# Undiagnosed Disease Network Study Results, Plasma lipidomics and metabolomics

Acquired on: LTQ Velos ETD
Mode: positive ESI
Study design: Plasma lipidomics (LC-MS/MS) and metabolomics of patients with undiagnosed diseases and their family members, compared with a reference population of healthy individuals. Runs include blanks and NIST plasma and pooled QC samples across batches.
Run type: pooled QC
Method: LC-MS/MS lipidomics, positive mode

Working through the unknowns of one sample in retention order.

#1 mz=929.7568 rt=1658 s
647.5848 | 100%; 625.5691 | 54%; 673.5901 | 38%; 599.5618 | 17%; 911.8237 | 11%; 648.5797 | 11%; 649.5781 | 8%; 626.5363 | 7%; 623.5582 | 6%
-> Ion formula C59H102NaO6+; adduct and structure open. Likely class: Glycerolipids. This scan alone may not settle the call.

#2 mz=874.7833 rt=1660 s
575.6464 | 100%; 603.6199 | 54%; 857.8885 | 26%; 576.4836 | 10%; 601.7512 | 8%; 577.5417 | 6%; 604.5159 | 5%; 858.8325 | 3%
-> Tentative composition C55H104NO6+. This scan alone may not settle the call.

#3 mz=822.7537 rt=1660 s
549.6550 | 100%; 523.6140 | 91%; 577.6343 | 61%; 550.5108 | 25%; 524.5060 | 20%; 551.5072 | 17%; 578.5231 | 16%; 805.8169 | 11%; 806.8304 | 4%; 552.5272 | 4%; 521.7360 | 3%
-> Ion formula C51H100NO6+; adduct and structure open. This scan alone may not settle the call.

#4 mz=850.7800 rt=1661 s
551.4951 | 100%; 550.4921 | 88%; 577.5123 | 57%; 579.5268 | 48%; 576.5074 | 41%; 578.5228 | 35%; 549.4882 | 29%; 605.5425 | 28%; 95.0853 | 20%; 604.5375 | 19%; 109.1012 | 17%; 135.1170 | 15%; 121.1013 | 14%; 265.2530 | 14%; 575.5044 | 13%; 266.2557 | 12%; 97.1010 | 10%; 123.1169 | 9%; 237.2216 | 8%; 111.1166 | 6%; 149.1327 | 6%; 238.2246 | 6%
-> Tentative composition C53H102NO6+. What was isolated is the M+2 isotope of that ion.

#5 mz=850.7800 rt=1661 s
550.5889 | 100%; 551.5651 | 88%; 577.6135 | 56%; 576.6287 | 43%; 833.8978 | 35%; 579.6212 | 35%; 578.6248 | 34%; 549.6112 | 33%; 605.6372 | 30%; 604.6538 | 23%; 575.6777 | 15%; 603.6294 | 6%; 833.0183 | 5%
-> Tentative composition C53H102NO6+. What was isolated is the M+2 isotope of that ion.

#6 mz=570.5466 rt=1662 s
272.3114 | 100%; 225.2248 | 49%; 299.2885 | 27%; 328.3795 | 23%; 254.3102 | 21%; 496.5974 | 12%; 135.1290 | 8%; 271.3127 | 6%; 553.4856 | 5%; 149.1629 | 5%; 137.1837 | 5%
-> Tentative composition C35H72NO4+. This scan alone may not settle the call.

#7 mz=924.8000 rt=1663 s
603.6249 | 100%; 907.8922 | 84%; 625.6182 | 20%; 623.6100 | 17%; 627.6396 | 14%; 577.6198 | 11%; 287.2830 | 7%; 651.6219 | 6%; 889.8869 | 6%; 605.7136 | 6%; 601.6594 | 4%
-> Tentative composition C59H106NO6+. This scan alone may not settle the call.

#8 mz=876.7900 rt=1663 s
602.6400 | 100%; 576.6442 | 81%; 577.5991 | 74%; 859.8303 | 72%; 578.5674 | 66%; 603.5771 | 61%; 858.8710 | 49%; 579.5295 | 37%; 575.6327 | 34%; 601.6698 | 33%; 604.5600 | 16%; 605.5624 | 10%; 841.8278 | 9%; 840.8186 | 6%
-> Tentative composition C55H104NO6+. What was isolated is the M+2 isotope of that ion.

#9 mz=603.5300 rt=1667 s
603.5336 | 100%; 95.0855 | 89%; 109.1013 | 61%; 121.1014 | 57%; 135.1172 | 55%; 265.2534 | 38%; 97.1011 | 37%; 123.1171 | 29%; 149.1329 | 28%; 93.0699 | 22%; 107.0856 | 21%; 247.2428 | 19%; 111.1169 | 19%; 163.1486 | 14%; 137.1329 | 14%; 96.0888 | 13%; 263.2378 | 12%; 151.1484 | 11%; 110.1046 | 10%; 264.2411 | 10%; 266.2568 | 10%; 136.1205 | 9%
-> Formula candidates: C34H71N2O6+ 0.70. If C34H71N2O6+: main product ions: 121.1014 C9H13+, 109.1013 C8H13+, 95.0855 C7H11+. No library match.

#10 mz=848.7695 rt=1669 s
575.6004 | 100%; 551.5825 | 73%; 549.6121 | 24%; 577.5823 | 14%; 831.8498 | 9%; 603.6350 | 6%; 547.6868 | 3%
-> Ion formula C53H102NO6+; adduct and structure open. Likely class: Glycerolipids. This scan alone may not settle the call.

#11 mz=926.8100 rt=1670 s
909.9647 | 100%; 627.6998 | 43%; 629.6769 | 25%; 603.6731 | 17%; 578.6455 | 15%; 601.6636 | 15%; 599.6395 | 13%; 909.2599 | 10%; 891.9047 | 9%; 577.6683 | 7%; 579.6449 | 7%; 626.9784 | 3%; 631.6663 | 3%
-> Ion formula C59H106NO6+; adduct and structure open. What was isolated is the M+2 isotope of that ion.

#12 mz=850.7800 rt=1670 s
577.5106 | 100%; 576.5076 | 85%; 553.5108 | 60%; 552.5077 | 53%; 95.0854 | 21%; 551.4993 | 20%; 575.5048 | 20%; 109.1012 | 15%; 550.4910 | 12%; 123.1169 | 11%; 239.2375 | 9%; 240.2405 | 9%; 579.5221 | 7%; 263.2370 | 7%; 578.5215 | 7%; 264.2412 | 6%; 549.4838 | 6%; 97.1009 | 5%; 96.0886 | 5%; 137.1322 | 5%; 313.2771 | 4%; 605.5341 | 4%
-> Ion formula C53H102NO6+; adduct and structure open. What was isolated is the M+2 isotope of that ion.

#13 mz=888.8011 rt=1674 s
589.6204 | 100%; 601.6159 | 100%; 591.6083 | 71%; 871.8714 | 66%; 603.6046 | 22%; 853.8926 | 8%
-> Tentative composition C56H106NO6+.

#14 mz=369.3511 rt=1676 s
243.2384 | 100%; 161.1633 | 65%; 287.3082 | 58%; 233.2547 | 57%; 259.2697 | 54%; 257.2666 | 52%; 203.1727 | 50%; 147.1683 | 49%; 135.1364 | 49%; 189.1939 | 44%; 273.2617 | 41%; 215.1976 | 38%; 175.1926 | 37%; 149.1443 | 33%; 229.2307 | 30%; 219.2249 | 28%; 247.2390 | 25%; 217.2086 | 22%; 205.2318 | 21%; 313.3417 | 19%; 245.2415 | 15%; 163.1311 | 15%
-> Ion formula C27H45+; adduct and structure open. This scan alone may not settle the call. Much of the strong signal is not assigned to this ion.

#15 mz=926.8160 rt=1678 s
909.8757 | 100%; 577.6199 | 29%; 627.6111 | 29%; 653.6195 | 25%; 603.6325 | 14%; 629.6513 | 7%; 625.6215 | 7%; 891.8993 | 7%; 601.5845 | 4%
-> Tentative composition C59H108NO6+. Much of the strong signal is not assigned to this ion.

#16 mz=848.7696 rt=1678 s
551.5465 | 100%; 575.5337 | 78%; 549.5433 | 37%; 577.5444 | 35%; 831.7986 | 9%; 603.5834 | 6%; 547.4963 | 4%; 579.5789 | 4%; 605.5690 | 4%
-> Ion formula C53H102NO6+; adduct and structure open. This scan alone may not settle the call.

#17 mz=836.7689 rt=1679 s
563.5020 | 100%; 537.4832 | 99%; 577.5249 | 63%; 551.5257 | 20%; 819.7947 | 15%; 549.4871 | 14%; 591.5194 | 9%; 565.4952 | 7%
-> Main product ions: 563.5020 C36H67O4+, 549.4871 C35H65O4+. Ion formula C52H102NO6+; adduct and structure open.

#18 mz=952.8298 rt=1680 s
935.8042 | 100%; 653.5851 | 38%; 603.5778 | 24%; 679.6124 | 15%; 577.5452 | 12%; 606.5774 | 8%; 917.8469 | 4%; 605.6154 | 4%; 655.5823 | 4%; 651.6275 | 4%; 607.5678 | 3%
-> Mass differences fit NH3 to 935.8042. Fragment formulas: 935.8042 C61H107O6+, 653.5851 C44H77O3+. Tentative composition C61H110NO6+.

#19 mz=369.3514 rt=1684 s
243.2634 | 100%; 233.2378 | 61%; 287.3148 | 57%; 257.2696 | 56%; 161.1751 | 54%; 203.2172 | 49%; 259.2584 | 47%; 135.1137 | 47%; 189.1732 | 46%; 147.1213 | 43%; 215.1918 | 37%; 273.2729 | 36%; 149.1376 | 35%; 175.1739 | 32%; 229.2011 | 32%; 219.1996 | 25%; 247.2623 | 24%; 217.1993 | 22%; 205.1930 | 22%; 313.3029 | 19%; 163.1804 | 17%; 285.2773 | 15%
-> Tentative composition C27H45+. This scan alone may not settle the call. Much of the strong signal is not assigned to this ion.

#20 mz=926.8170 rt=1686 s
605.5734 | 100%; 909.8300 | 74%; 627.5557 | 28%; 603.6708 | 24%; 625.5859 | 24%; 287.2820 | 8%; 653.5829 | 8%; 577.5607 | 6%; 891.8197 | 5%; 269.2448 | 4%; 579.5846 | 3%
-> Ion formula C59H108NO6+; adduct and structure open. This scan alone may not settle the call.

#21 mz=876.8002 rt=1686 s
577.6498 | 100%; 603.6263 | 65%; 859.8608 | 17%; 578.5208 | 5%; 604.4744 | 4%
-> Ion formula C55H106NO6+; adduct and structure open. Likely class: Glycerolipids. This scan alone may not settle the call.

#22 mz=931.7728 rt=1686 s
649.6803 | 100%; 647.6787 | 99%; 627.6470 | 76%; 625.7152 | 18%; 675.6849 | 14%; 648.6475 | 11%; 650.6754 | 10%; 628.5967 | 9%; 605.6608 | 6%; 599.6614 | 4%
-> Ion formula C59H104NaO6+; adduct and structure open. This scan alone may not settle the call.
